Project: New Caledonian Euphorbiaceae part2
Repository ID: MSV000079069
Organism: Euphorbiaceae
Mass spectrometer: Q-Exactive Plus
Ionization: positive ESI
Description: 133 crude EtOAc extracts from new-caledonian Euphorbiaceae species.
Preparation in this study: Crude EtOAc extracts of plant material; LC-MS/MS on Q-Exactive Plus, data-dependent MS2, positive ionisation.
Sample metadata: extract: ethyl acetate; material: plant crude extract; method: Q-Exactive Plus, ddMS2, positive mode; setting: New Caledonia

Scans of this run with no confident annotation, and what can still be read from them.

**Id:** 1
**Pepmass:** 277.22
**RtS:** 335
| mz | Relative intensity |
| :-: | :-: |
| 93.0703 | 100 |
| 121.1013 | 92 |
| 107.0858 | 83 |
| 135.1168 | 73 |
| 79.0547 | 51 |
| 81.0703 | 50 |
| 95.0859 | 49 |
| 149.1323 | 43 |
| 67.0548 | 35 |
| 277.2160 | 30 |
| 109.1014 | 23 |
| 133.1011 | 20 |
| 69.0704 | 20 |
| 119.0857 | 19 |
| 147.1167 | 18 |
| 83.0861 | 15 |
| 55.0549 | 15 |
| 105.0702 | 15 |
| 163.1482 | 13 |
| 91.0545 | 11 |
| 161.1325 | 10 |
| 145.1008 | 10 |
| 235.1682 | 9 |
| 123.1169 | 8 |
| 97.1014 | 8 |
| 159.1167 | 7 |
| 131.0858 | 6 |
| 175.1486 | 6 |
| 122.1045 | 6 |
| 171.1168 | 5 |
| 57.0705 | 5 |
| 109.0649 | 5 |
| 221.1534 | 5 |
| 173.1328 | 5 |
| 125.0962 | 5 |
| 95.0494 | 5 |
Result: Fragments with one fitting formula: 69.0704 C5H9+.

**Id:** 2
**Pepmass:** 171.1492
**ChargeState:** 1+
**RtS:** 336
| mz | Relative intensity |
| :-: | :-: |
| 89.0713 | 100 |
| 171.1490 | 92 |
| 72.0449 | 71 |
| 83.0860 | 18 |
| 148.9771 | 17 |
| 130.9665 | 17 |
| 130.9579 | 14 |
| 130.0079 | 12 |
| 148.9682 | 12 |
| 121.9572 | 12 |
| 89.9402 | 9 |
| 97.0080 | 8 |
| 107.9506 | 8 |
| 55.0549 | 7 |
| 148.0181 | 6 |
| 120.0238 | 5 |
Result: Fragments with one fitting formula: 89.0713 C3H9N2O+, 83.0860 C6H11+, 72.0449 C3H6NO+.

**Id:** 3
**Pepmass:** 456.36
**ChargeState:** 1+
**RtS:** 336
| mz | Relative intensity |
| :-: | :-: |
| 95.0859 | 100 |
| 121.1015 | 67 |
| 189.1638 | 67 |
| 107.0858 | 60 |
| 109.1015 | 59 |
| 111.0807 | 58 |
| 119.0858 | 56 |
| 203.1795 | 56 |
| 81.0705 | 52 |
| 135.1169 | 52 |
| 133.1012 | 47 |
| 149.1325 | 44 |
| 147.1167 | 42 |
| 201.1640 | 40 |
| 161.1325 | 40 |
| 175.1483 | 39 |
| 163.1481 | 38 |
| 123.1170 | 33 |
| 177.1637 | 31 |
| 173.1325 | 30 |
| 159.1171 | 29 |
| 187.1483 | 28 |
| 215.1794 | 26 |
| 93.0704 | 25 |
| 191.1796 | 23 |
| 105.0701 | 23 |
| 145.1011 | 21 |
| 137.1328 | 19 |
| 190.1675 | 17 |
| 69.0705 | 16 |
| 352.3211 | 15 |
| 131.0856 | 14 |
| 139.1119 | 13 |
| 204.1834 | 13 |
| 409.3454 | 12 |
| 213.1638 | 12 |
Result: Fragments with one fitting formula: 173.1325 C13H17+, 163.1481 C12H19+, 161.1325 C12H17+, 159.1171 C12H15+, 149.1325 C11H17+, 147.1167 C11H15+, 145.1011 C11H13+, 139.1119 C9H15O+, 137.1328 C10H17+, 135.1169 C10H15+, 133.1012 C10H13+, 131.0856 C10H11+, 123.1170 C9H15+, 119.0858 C9H11+, 111.0807 C7H11O+, 109.1015 C8H13+, 107.0858 C8H11+, 105.0701 C8H9+, 95.0859 C7H11+, 93.0704 C7H9+, 81.0705 C6H9+.

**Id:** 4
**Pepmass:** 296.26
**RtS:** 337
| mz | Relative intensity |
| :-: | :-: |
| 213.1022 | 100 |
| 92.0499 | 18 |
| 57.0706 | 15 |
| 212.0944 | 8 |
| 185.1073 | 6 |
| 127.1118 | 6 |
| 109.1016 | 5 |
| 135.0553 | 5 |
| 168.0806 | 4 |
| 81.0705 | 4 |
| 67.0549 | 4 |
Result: Fragments with one fitting formula: 127.1118 C8H15O+, 109.1016 C8H13+, 92.0499 C6H6N+.

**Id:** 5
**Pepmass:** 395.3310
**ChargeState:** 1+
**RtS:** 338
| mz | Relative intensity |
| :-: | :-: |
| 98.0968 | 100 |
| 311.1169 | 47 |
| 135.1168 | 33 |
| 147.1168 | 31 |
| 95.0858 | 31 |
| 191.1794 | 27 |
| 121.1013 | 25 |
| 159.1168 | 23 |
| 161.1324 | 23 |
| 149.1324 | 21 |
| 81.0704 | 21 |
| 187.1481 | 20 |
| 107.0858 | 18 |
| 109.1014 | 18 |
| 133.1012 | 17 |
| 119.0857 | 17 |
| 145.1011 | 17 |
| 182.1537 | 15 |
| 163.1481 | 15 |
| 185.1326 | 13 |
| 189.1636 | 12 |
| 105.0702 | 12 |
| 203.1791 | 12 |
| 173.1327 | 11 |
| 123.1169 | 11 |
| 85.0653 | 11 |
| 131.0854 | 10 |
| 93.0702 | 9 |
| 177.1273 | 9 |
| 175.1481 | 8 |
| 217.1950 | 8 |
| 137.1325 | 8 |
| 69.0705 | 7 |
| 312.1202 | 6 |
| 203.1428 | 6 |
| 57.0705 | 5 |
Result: Fragments with one fitting formula: 173.1327 C13H17+, 163.1481 C12H19+, 161.1324 C12H17+, 159.1168 C12H15+, 149.1324 C11H17+, 147.1168 C11H15+, 145.1011 C11H13+, 137.1325 C10H17+, 135.1168 C10H15+, 133.1012 C10H13+, 131.0854 C10H11+, 123.1169 C9H15+, 119.0857 C9H11+, 109.1014 C8H13+, 107.0858 C8H11+, 105.0702 C8H9+, 98.0968 C6H12N+, 95.0858 C7H11+, 93.0702 C7H9+, 85.0653 C5H9O+, 81.0704 C6H9+.

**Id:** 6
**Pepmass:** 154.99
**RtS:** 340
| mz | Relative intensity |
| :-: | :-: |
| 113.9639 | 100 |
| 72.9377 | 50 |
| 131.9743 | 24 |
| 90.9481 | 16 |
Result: Likely inorganic or metal-containing ion.

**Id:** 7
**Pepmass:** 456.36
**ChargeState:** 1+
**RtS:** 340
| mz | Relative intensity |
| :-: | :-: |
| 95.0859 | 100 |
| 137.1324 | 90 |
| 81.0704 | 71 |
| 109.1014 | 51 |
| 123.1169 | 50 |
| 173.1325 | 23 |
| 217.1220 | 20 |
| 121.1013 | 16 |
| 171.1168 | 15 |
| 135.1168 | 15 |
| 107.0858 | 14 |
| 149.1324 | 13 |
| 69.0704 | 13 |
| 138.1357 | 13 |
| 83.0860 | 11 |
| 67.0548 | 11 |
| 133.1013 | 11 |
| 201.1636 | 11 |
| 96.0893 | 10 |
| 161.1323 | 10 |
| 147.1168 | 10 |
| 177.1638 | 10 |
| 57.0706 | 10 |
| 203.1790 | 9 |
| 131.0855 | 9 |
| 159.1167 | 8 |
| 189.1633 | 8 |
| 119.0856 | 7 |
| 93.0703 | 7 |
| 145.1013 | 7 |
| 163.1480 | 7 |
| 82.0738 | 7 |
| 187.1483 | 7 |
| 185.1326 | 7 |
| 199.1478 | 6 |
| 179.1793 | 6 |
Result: Fragments with one fitting formula: 173.1325 C13H17+, 171.1168 C13H15+, 163.1480 C12H19+, 161.1323 C12H17+, 159.1167 C12H15+, 149.1324 C11H17+, 147.1168 C11H15+, 145.1013 C11H13+, 137.1324 C10H17+, 135.1168 C10H15+, 133.1013 C10H13+, 131.0855 C10H11+, 123.1169 C9H15+, 119.0856 C9H11+, 109.1014 C8H13+, 107.0858 C8H11+, 95.0859 C7H11+, 93.0703 C7H9+, 83.0860 C6H11+, 81.0704 C6H9+, 69.0704 C5H9+.

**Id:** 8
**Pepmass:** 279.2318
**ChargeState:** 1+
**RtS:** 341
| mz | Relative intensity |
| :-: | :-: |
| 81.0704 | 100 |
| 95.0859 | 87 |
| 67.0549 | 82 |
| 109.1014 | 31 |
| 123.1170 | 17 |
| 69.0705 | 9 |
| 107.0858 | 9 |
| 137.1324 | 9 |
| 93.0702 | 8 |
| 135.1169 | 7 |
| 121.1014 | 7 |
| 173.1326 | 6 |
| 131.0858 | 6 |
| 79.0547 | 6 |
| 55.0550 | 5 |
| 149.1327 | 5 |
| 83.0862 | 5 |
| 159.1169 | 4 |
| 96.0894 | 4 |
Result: Fragments with one fitting formula: 137.1324 C10H17+, 135.1169 C10H15+, 123.1170 C9H15+, 109.1014 C8H13+, 107.0858 C8H11+, 95.0859 C7H11+, 93.0702 C7H9+, 81.0704 C6H9+, 79.0547 C6H7+.

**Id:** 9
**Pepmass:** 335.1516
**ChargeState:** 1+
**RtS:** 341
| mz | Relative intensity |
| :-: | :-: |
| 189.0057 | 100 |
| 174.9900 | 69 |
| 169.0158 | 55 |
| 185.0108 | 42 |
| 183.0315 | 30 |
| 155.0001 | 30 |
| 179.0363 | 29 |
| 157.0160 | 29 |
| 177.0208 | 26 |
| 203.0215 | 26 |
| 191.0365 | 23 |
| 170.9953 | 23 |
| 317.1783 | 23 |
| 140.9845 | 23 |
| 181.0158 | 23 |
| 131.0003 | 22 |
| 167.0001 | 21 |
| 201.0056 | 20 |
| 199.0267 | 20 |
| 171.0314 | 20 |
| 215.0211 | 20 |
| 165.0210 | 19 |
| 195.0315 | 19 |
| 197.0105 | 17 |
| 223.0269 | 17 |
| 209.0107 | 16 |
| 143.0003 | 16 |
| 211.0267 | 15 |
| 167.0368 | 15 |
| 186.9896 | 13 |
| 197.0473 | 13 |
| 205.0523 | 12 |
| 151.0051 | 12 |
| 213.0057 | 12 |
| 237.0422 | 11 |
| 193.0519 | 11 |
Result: Reads as nickel adduct ion (NiC16H27N3O+).

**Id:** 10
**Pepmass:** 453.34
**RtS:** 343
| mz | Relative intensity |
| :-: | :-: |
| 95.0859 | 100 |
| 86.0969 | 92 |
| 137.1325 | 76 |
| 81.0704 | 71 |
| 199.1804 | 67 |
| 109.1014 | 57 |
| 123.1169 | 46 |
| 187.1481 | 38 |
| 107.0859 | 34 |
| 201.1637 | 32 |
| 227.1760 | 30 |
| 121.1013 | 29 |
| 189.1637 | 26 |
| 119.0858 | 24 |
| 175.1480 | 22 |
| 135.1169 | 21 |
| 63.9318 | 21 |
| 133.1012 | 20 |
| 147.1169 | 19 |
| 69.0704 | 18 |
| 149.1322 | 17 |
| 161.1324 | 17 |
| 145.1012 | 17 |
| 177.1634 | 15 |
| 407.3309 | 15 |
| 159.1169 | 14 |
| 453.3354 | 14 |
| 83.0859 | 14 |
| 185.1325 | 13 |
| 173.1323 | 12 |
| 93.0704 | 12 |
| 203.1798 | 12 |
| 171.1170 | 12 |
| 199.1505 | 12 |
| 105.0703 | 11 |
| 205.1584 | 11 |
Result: Fragments with one fitting formula: 173.1323 C13H17+, 171.1170 C13H15+, 161.1324 C12H17+, 159.1169 C12H15+, 149.1322 C11H17+, 147.1169 C11H15+, 145.1012 C11H13+, 137.1325 C10H17+, 135.1169 C10H15+, 133.1012 C10H13+, 123.1169 C9H15+, 119.0858 C9H11+, 109.1014 C8H13+, 107.0859 C8H11+, 105.0703 C8H9+, 95.0859 C7H11+, 93.0704 C7H9+, 86.0969 C5H12N+, 83.0859 C6H11+, 81.0704 C6H9+. Possible markers: 86.0969 (leucine or isoleucine immonium).

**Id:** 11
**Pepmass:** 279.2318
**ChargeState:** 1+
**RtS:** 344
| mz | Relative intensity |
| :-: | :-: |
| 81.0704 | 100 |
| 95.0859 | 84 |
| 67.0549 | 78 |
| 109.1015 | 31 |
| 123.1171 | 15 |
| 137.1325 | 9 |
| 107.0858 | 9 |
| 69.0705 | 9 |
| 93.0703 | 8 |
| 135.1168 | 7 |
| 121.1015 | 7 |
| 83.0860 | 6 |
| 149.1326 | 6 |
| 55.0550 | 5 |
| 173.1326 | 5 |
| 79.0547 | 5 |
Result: Fragments with one fitting formula: 149.1326 C11H17+, 137.1325 C10H17+, 135.1168 C10H15+, 123.1171 C9H15+, 109.1015 C8H13+, 107.0858 C8H11+, 95.0859 C7H11+, 93.0703 C7H9+, 83.0860 C6H11+, 81.0704 C6H9+.

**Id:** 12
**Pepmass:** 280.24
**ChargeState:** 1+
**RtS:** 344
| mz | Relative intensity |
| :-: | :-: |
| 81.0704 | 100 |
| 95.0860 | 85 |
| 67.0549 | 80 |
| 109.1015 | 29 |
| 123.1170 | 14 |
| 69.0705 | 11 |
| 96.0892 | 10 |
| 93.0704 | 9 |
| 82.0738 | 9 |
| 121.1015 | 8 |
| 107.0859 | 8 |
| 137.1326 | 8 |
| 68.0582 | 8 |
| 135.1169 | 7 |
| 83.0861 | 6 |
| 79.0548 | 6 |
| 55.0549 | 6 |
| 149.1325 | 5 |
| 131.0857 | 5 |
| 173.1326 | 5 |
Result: Fragments with one fitting formula: 149.1325 C11H17+, 137.1326 C10H17+, 135.1169 C10H15+, 123.1170 C9H15+, 109.1015 C8H13+, 107.0859 C8H11+, 95.0860 C7H11+, 93.0704 C7H9+, 83.0861 C6H11+, 81.0704 C6H9+, 79.0548 C6H7+.

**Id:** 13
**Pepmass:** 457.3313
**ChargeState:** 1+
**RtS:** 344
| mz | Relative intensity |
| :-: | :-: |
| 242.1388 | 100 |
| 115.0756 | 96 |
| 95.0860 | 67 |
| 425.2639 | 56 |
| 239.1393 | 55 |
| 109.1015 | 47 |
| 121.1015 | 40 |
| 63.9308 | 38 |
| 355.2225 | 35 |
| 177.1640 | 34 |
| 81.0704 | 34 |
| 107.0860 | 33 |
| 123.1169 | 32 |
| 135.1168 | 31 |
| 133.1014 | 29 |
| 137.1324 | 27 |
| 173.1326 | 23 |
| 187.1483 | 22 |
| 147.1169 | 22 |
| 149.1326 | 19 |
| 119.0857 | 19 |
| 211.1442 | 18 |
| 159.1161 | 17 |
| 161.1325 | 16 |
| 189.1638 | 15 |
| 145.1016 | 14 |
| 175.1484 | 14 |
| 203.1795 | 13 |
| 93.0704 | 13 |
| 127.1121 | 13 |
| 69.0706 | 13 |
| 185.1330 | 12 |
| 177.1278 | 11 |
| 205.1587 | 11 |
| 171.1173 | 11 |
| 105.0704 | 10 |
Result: Fragments with one fitting formula: 173.1326 C13H17+, 171.1173 C13H15+, 161.1325 C12H17+, 149.1326 C11H17+, 147.1169 C11H15+, 145.1016 C11H13+, 137.1324 C10H17+, 135.1168 C10H15+, 133.1014 C10H13+, 127.1121 C8H15O+, 123.1169 C9H15+, 119.0857 C9H11+, 115.0756 C6H11O2+, 109.1015 C8H13+, 107.0860 C8H11+, 105.0704 C8H9+, 95.0860 C7H11+, 93.0704 C7H9+, 81.0704 C6H9+.

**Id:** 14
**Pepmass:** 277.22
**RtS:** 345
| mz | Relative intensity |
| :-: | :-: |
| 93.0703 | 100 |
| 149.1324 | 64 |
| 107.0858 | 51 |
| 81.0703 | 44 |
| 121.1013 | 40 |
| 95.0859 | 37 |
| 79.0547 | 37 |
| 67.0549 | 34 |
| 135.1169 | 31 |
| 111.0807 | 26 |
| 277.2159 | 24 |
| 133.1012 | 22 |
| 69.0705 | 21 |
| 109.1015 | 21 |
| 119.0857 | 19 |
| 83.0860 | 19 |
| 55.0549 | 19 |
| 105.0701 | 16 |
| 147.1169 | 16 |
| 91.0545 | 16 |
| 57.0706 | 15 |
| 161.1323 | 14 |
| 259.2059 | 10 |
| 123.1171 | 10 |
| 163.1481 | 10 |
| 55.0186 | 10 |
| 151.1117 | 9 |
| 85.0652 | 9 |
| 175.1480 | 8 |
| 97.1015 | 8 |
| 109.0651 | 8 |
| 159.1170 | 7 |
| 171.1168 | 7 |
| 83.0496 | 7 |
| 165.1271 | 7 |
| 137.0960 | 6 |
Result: Not annotated.

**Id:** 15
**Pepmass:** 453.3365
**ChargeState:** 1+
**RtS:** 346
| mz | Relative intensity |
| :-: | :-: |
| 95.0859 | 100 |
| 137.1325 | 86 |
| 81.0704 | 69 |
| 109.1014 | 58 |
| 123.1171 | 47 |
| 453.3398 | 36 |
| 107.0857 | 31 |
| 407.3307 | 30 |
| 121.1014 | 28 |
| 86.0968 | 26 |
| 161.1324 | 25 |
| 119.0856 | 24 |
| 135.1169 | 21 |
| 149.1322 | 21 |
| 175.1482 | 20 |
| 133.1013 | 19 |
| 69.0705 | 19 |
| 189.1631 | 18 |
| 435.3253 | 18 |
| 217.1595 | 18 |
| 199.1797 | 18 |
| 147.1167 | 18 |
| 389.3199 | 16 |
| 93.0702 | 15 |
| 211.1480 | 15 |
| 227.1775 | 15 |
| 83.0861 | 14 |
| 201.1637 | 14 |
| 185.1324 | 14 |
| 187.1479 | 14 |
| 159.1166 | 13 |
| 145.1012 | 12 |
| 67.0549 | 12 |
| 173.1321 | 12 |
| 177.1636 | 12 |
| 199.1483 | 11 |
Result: Fragments with one fitting formula: 161.1324 C12H17+, 159.1166 C12H15+, 149.1322 C11H17+, 147.1167 C11H15+, 145.1012 C11H13+, 137.1325 C10H17+, 135.1169 C10H15+, 133.1013 C10H13+, 123.1171 C9H15+, 119.0856 C9H11+, 109.1014 C8H13+, 107.0857 C8H11+, 95.0859 C7H11+, 93.0702 C7H9+, 86.0968 C5H12N+, 83.0861 C6H11+, 81.0704 C6H9+. Possible markers: 86.0968 (leucine or isoleucine immonium).

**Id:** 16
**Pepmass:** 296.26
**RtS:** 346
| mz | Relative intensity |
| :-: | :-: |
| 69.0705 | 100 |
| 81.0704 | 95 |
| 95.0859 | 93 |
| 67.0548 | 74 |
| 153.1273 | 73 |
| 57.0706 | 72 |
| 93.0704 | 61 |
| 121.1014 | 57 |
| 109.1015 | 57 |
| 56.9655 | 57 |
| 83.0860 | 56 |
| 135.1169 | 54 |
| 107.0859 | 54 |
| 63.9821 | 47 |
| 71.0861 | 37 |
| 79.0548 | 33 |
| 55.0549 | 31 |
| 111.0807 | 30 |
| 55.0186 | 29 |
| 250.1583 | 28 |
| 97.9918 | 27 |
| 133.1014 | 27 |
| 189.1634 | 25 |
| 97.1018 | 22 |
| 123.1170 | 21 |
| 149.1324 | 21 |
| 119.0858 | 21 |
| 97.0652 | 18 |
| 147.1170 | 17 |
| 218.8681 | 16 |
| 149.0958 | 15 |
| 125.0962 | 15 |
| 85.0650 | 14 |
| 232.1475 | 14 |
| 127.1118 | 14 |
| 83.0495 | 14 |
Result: Fragments with one fitting formula: 153.1273 C10H17O+, 149.1324 C11H17+, 135.1169 C10H15+, 127.1118 C8H15O+, 125.0962 C8H13O+, 123.1170 C9H15+, 111.0807 C7H11O+, 109.1015 C8H13+, 107.0859 C8H11+, 97.0652 C6H9O+, 95.0859 C7H11+, 93.0704 C7H9+, 85.0650 C5H9O+, 83.0860 C6H11+, 83.0495 C5H7O+, 81.0704 C6H9+, 79.0548 C6H7+.
